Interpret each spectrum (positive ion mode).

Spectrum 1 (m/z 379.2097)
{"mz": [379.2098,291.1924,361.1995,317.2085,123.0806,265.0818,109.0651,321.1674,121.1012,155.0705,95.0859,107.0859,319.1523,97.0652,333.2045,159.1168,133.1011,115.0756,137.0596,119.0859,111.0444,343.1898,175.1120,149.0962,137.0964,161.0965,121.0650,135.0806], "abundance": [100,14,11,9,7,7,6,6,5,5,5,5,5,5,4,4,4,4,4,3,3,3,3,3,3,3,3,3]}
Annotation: Losses from the precursor: H2O to 361.1995, 2 H2O to 343.1898, CH2O2 to 333.2045. Small ions: 159.1168 C12H15+, 155.0705 C8H11O3+, 149.0962 C10H13O+, 137.0964 C9H13O+, 135.0806 C9H11O+, 133.1011 C10H13+, 121.0650 C8H9O+, 119.0859 C9H11+, 115.0756 C6H11O2+, 111.0444 C6H7O2+, 109.0651 C7H9O+, 107.0859 C8H11+, 97.0652 C6H9O+, 95.0859 C7H11+. Elutes at 7.7 min.

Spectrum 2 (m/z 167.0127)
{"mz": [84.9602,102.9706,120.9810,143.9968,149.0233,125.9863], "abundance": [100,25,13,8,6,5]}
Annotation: Likely inorganic or metal-containing ion. Elutes at 7.7 min.

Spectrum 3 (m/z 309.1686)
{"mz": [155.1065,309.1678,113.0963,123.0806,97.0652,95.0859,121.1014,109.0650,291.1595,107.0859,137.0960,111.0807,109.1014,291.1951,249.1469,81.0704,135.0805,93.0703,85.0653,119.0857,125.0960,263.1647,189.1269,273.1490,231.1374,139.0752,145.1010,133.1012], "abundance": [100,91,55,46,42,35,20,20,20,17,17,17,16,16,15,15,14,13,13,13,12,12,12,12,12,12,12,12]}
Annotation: Losses from the precursor: H2O to 291.1595, 2 H2O to 273.1490, CH2O2 to 263.1647. Candidate ion formulas, none certain: C17H25O5+ (score 0.87, explains 92%). Assuming C17H25O5+: assigned ions: 291.1595 C17H23O4+, 273.1490 C17H21O3+, 263.1647 C16H23O3+, 189.1269 C13H17O+, 155.1065 C9H15O2+, 145.1010 C11H13+, 139.0752 C8H11O2+, 137.0960 C9H13O+, 135.0805 C9H11O+, 133.1012 C10H13+, 125.0960 C8H13O+, 119.0857 C9H11+, 113.0963 C7H13O+, 111.0807 C7H11O+, 109.1014 C8H13+, 109.0650 C7H9O+, 107.0859 C8H11+, 97.0652 C6H9O+, 95.0859 C7H11+, 93.0703 C7H9+, 85.0653 C5H9O+, 81.0704 C6H9+. Elutes at 7.7 min.

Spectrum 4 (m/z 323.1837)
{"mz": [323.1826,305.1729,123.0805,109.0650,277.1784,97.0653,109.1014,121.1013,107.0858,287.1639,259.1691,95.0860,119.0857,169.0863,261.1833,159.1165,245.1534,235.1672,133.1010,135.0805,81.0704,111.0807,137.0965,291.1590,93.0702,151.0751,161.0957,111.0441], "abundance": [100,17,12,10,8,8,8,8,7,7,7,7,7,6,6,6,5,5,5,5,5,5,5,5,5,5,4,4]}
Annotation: Losses from the precursor: H2O to 305.1729, 2 H2O to 287.1639, CH2O2 to 277.1784, CH2O2 + H2O to 259.1691. Small ions: 169.0863 C9H13O3+, 137.0965 C9H13O+, 135.0805 C9H11O+, 133.1010 C10H13+, 119.0857 C9H11+, 111.0807 C7H11O+, 111.0441 C6H7O2+, 109.1014 C8H13+, 109.0650 C7H9O+, 107.0858 C8H11+, 97.0653 C6H9O+, 95.0860 C7H11+, 93.0702 C7H9+, 81.0704 C6H9+. Elutes at 7.7 min.

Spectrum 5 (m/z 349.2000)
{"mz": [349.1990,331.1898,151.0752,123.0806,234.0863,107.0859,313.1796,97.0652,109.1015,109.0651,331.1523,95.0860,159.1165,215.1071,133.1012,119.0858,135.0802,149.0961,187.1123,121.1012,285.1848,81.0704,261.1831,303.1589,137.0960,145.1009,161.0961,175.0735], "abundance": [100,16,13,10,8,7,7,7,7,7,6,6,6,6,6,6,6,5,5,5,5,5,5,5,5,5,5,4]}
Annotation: Losses from the precursor: H2O to 331.1898, 2 H2O to 313.1796, C2H6O to 303.1589, CH2O2 + H2O to 285.1848. Small ions: 161.0961 C11H13O+, 149.0961 C10H13O+, 137.0960 C9H13O+, 133.1012 C10H13+, 119.0858 C9H11+, 109.1015 C8H13+, 109.0651 C7H9O+, 107.0859 C8H11+, 97.0652 C6H9O+, 95.0860 C7H11+, 81.0704 C6H9+. Elutes at 7.8 min.

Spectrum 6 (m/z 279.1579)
{"mz": [279.1567,261.1486,123.0807,159.1166,233.1534,219.1377,133.1014,107.0858,121.1015,109.0651,95.0860,219.0568,119.0855,173.1323,139.0753,145.1008,201.1274,135.1169,109.1014,243.1372,137.0962,135.0808,97.0654,81.0705,215.1421,93.0705,125.0597,111.0810], "abundance": [100,14,9,8,8,7,7,7,6,6,6,6,6,6,5,5,5,5,5,5,5,4,4,4,4,4,4,4], "ion": ["C14H24NaO4+ (precursor)","","","C12H15+","","C14H19O2+ loss of H5NaO2","C10H13+","C8H11+","","C7H9O+","C7H11+","","C9H11+","C13H17+","C8H11O2+","C11H13+","C14H17O+ loss of H7NaO3","C10H15+","C8H13+","","C9H13O+","C9H11O+","C6H9O+","C6H9+","C13H20NaO+ loss of CH2O2 + H2O","C7H9+","C7H9O2+","C7H11O+"]}
Annotation: Best ion formula, uncertain: C14H24NaO4+. Elutes at 7.8 min.

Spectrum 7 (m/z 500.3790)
{"mz": [117.0912,175.1330,464.2832,233.1744,115.0756,126.0220,99.0809,483.3544,97.0653,291.2166,123.0807,101.0964,339.2685,201.1647,81.0705], "abundance": [100,41,20,20,19,10,8,7,6,5,5,5,5,5,4], "ion": ["C6H13O2+","C9H19O3+","","C12H25O4+","C6H11O2+","","C6H11O+","C24H51O9+ loss of NH3","C6H9O+","","","C6H13O+","","C15H21+","C6H9+"]}
Annotation: Likely PPG (8), CC(O)COC(C)COC(C)COC(C)COC(C)COC(C)COC(C)COC(C)CO or a close isomer (C24H50O9, [M+NH4]+). Likely class: Organooxygen compounds. Elutes at 7.8 min.
Candidates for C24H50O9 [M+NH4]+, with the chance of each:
PPG (8), CC(O)COC(C)COC(C)COC(C)COC(C)COC(C)COC(C)COC(C)CO (0.21)
not listed (0.79)

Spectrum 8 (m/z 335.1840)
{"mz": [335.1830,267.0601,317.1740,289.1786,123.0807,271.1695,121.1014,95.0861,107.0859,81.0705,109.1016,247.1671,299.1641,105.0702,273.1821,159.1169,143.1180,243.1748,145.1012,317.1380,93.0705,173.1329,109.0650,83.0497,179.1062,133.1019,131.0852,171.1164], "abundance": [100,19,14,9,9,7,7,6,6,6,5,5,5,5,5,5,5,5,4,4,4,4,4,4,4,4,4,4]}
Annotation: Losses from the precursor: H2O to 317.1740, 2 H2O to 299.1641, CH2O2 to 289.1786, CH2O2 + H2O to 271.1695. Small ions: 173.1329 C13H17+, 159.1169 C12H15+, 145.1012 C11H13+, 143.1180 C7H15N2O+, 133.1019 C10H13+, 109.1016 C8H13+, 109.0650 C7H9O+, 107.0859 C8H11+, 105.0702 C8H9+, 95.0861 C7H11+, 93.0705 C7H9+, 83.0497 C5H7O+, 81.0705 C6H9+. Elutes at 7.8 min.

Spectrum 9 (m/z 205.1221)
{"mz": [205.1222,149.0233,85.0290,163.1117,119.0857,145.1011,121.1014,159.1169,149.0595,107.0859,187.1116,175.1118,147.0805,93.0703,105.0701,121.0287], "abundance": [100,55,21,11,8,8,8,5,5,4,4,3,3,3,3,3], "ion": ["C13H17O2+ (precursor)","","C4H5O2+","C11H15O+ loss of C2H2O","C9H11+ loss of C4H6O2","C11H13+ loss of C2H4O2","","C12H15+ loss of CH2O2","C9H9O2+ loss of C4H8","C8H11+ loss of C5H6O2","C13H15O+ loss of H2O","C12H15O+ loss of CH2O","C10H11O+ loss of C3H6O","C7H9+","C8H9+","C7H5O2+ loss of C6H12"]}
Annotation: Composition C13H17O2+; not identified further. Elutes at 7.8 min.

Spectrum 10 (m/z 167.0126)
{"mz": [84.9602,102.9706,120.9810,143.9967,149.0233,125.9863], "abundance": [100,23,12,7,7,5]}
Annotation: Likely inorganic or metal-containing ion. Elutes at 7.8 min.

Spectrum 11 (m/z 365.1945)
{"mz": [365.1936,347.1845,123.0806,305.1728,309.0943,95.0860,107.0858,121.1013,307.1522,235.1308,109.0650,109.1016,307.1886,119.0860,133.1013,93.0705,159.1167,173.1328,319.1904,149.0959,151.0755,135.0804,97.0651,139.0757,157.1012,287.1637,329.1744,301.1354], "abundance": [100,17,16,14,10,9,9,9,8,8,8,7,7,7,7,7,6,6,6,6,6,6,6,6,5,5,5,5], "ion": ["C18H30NaO6+ (precursor)","C18H28NaO5+ loss of H2O","","C16H26NaO4+ loss of C2H4O2","","C7H11+","C8H11+","","C15H24NaO5+ loss of C3H6O","C12H20NaO3+","C7H9O+","C8H13+","C16H28NaO4+ loss of C2H2O2","C9H11+","C10H13+","C7H9+","C12H15+","C13H17+","","C10H13O+","C9H11O2+","C9H11O+","C6H9O+","C8H11O2+","C12H13+","","",""]}
Annotation: Best ion formula, uncertain: C18H30NaO6+. Elutes at 7.9 min.

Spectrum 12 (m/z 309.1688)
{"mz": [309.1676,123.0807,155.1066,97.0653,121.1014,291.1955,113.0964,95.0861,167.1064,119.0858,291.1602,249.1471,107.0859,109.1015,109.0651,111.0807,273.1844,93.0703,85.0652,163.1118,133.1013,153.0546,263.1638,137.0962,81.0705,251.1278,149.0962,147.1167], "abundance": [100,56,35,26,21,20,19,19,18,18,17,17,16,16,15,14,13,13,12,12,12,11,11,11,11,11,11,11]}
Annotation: Losses from the precursor: H2O to 291.1602, CH2O2 to 263.1638, C6H10O4 to 163.1118, C6H10O5 to 147.1167. Candidate ion formulas, none certain: C17H25O5+ (score 0.88, explains 81%). Assuming C17H25O5+: main product ions: 291.1602 C17H23O4+, 263.1638 C16H23O3+, 251.1278 C14H19O4+, 167.1064 C10H15O2+, 163.1118 C11H15O+, 155.1066 C9H15O2+, 153.0546 C8H9O3+, 149.0962 C10H13O+, 147.1167 C11H15+, 137.0962 C9H13O+, 133.1013 C10H13+, 119.0858 C9H11+, 113.0964 C7H13O+, 111.0807 C7H11O+, 109.1015 C8H13+, 109.0651 C7H9O+, 107.0859 C8H11+, 97.0653 C6H9O+, 95.0861 C7H11+, 93.0703 C7H9+, 85.0652 C5H9O+, 81.0705 C6H9+. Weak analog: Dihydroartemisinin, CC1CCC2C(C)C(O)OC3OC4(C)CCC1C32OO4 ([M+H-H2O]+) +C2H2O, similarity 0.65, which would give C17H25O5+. Elutes at 7.9 min.

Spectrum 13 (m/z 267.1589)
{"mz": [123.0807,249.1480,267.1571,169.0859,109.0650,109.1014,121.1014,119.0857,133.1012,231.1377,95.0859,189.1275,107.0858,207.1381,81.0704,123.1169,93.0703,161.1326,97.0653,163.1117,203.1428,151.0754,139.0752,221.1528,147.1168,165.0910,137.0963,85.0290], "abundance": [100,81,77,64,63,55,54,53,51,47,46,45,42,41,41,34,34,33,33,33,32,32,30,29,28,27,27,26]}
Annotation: Losses from the precursor: H2O to 249.1480, 2 H2O to 231.1377, C2H4O2 to 207.1381, CH2O2 + H2O to 203.1428. Small ions: 163.1117 C11H15O+, 161.1326 C12H17+, 147.1168 C11H15+, 137.0963 C9H13O+, 133.1012 C10H13+, 123.1169 C9H15+, 119.0857 C9H11+, 109.1014 C8H13+, 109.0650 C7H9O+, 107.0858 C8H11+, 97.0653 C6H9O+, 95.0859 C7H11+, 93.0703 C7H9+, 85.0290 C4H5O2+, 81.0704 C6H9+. Elutes at 7.9 min.

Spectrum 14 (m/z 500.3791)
{"mz": [117.0913,464.2826,175.1329,99.0809,115.0756,233.1743,126.0221,81.0705,85.0653,97.0652,157.1226,483.3521,201.1638,123.0805,339.2688,208.0637,95.0859,99.0444,321.2583,215.1801,155.1069,145.1009,107.0860,119.0859,121.1013,161.1326,291.2171,113.0603], "abundance": [100,42,37,25,21,17,16,13,11,10,10,9,9,8,8,8,7,7,7,7,7,7,6,6,6,6,6,5], "ion": ["C6H13O2+","","C9H19O3+","C6H11O+","C6H11O2+","C12H25O4+","","C6H9+","C5H9O+","C6H9O+","C9H17O2+","","C15H21+","","","","C7H11+","C5H7O2+","","C16H23+","C9H15O2+","C11H13+","C8H11+","C9H11+","","C12H17+","","C6H9O2+"]}
Annotation: Likely PPG (8), CC(O)COC(C)COC(C)COC(C)COC(C)COC(C)COC(C)COC(C)CO or a close isomer (C24H50O9, [M+NH4]+). Likely class: Organooxygen compounds. Elutes at 7.9 min.
Candidates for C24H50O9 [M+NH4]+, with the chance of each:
PPG (8), CC(O)COC(C)COC(C)COC(C)COC(C)COC(C)COC(C)COC(C)CO (0.20)
not listed (0.80)

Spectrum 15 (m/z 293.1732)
{"mz": [293.1723,109.1015,123.0806,275.1633,127.1118,95.0860,119.0856,121.1013,107.0858,133.1013,93.0703,149.0960,81.0706,275.1994,97.0651,145.1011,135.0807,159.1170,147.1166,173.1322,109.0650,205.1570,247.1686,171.1166,137.0958,217.1223,105.0700,229.1588], "abundance": [100,23,18,17,16,10,10,9,8,8,7,7,7,7,7,7,7,7,6,6,6,6,6,6,6,6,5,5], "ion": ["C15H26NaO4+ (precursor)","C8H13+","","C15H24NaO3+ loss of H2O","C8H15O+","C7H11+","C9H11+","","C8H11+","C10H13+","C7H9+","C10H13O+","C6H9+","","C6H9O+","C11H13+","C9H11O+","C12H15+","C11H15+","C13H17+","C7H9O+","C12H22NaO+ loss of C3H4O3","","C13H15+","C9H13O+","","C8H9+",""]}
Annotation: Best ion formula, uncertain: C15H26NaO4+. This ion alone may not settle the call. Elutes at 7.9 min.

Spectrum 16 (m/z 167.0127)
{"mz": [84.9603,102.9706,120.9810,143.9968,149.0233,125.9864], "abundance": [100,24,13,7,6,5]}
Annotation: Likely inorganic or metal-containing ion. Elutes at 7.9 min.

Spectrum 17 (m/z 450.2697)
{"mz": [227.1277,415.2329,245.1382,125.0962,189.1121,97.1016,397.2228,171.1016,107.0859,83.0861,135.0805,153.0911,450.2651], "abundance": [100,61,49,45,39,30,21,17,9,7,6,5,4], "ion": ["C12H19O4+","C21H35O8+ loss of H2O + NH3","C12H21O5+","C8H13O+","C9H17O4+","C7H13+","C21H33O7+ loss of 2 H2O + NH3","C9H15O3+","C8H11+","C6H11+","C9H11O+","C9H13O2+",""]}
Annotation: Best ion formula, uncertain: C21H40NO9+. Elutes at 8.0 min.

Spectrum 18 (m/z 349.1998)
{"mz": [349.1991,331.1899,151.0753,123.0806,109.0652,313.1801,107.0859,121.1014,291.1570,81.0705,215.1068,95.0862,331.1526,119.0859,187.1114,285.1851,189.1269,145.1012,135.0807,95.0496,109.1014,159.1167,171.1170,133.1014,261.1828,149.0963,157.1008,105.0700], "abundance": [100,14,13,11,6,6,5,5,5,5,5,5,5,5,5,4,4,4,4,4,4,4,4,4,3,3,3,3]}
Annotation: Losses from the precursor: H2O to 331.1899, 2 H2O to 313.1801, CH2O2 + H2O to 285.1851. Small ions: 171.1170 C13H15+, 149.0963 C10H13O+, 145.1012 C11H13+, 135.0807 C9H11O+, 133.1014 C10H13+, 119.0859 C9H11+, 109.1014 C8H13+, 109.0652 C7H9O+, 107.0859 C8H11+, 105.0700 C8H9+, 95.0862 C7H11+, 95.0496 C6H7O+, 81.0705 C6H9+. Elutes at 8.0 min.

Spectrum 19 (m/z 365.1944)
{"mz": [365.1952,305.1717,301.1320,347.1838,123.0808,319.1436,121.1014,107.0858,307.1883,109.0652,119.0857,307.1521,133.1014,329.1739,93.0702,324.1868,81.0704,95.0860,97.0652,109.1014,159.1170,137.0960,105.0703,91.0546,319.1896,301.1821,135.0802,173.0964], "abundance": [100,27,19,19,15,14,11,11,11,10,10,10,10,9,9,8,8,8,7,7,7,7,7,6,6,6,6,6], "ion": ["C18H30NaO6+ (precursor)","","","C18H28NaO5+ loss of H2O","","","","C8H11+","C16H28NaO4+ loss of C2H2O2","C7H9O+","C9H11+","C15H24NaO5+ loss of C3H6O","C10H13+","","C7H9+","","C6H9+","C7H11+","C6H9O+","C8H13+","C12H15+","C9H13O+","C8H9+","C7H7+","C17H28NaO4+ loss of CH2O2","","C9H11O+","C12H13O+"]}
Annotation: Best ion formula, uncertain: C18H30NaO6+. Elutes at 8.0 min.

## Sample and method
Source given for the study: environmental samples
Acquired on: Q Exactive
Study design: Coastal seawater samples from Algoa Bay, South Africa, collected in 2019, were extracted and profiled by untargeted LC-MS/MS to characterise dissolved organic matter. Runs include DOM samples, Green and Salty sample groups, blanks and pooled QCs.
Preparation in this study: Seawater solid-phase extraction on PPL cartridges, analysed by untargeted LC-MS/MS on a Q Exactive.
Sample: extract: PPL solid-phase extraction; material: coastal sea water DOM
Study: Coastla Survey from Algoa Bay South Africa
